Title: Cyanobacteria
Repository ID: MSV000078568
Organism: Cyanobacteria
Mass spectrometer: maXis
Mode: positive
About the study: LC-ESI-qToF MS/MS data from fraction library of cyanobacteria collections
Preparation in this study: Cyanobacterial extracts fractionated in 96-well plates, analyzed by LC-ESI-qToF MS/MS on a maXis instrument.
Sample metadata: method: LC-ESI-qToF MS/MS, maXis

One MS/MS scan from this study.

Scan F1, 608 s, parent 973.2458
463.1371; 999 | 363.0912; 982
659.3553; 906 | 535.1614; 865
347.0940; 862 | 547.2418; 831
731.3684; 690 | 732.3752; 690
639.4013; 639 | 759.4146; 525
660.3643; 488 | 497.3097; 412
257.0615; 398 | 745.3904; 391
Tentative composition C39H50NaO27+.
Possible structures for C39H50O27 [M+Na]+ (probability): O=c1c(OC2OC(COC3OC(CO)C(O)C(O)C3O)C(O)C(O)C2O)c(-c2ccc(O)c(O)c2)oc2cc(OC3OC(CO)C(OC4OC(CO)C(O)C(O)C4O)C(O)C3O)cc(O)c12 (in silico): 0.04; O=c1c(OC2OC(CO)C(OC3OC(CO)C(O)C(O)C3O)C(O)C2O)c(-c2ccc(OC3OC(CO)C(O)C(O)C3OC3OC(CO)C(O)C(O)C3O)c(O)c2)oc2cc(O)cc(O)c12: 0.03; O=c1c(OC2OC(COC3OC(CO)C(O)C(O)C3O)C(O)C(O)C2O)c(-c2ccc(O)c(O)c2)oc2cc(OC3OC(CO)C(O)C(O)C3OC3OC(CO)C(O)C(O)C3O)cc(O)c12 (in silico): 0.03; other: 0.90
